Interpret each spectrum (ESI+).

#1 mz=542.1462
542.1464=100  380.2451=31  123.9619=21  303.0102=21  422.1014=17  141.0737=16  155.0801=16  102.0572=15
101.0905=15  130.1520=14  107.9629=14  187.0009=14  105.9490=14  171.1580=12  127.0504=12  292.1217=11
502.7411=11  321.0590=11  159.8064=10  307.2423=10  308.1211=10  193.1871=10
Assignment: Small ions: 127.0504 C5H7N2O2+. Retention 798 s. Energy setting: 15.

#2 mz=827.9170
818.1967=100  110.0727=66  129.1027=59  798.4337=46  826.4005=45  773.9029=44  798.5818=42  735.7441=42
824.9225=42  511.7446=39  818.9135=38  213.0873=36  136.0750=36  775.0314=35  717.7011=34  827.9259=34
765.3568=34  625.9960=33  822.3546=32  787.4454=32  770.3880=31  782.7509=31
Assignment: Small ions: 129.1027 C6H13N2O+. The spectrum may be mixed. Retention 800 s. Energy setting: 15.

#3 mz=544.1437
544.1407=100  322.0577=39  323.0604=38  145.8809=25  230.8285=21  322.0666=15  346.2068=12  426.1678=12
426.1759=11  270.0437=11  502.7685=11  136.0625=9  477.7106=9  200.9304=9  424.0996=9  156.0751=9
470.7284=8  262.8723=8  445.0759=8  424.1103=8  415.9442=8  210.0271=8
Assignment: No confident match or formula. Retention 808 s. Energy setting: 15.

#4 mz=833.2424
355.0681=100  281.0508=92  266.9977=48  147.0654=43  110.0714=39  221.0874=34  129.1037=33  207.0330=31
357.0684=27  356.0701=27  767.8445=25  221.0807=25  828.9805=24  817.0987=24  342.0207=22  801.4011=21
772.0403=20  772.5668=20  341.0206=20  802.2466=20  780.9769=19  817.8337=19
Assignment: Small ions: 110.0714 C5H8N3+. The spectrum may be mixed. Retention 809 s. Energy setting: 15.

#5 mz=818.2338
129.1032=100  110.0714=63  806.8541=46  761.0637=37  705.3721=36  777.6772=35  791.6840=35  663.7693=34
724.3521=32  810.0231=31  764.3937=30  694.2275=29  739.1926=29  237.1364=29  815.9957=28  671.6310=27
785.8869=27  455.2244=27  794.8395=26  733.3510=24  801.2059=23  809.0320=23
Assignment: Small ions: 129.1032 C6H13N2O+, 110.0714 C5H8N3+. The spectrum may be mixed. Retention 809 s. Energy setting: 15.

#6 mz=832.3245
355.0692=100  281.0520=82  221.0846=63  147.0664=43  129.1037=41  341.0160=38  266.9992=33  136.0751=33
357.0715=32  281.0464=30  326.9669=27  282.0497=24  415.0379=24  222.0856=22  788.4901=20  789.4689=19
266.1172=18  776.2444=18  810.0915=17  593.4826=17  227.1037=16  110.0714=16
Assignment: Small ions: 110.0714 C5H8N3+. The spectrum may be mixed. Retention 814 s. Energy setting: 15.

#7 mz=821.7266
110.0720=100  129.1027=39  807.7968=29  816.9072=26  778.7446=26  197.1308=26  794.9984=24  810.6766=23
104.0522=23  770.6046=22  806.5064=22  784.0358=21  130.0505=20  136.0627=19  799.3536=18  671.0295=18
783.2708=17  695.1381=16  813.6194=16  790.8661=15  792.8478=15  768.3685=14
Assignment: Small ions: 130.0505 C5H8NO3+, 129.1027 C6H13N2O+. The spectrum may be mixed. Retention 817 s. Energy setting: 15.

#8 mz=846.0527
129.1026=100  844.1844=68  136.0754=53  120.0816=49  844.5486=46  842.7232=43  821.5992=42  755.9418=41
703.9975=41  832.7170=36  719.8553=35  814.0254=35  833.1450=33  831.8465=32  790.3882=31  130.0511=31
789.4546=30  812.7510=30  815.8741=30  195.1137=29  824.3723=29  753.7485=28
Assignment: Small ions: 129.1026 C6H13N2O+, 120.0816 C8H10N+. The spectrum may be mixed. Retention 822 s. Energy setting: 15.

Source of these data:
Acquired on: Waters SYNAPT G2-S
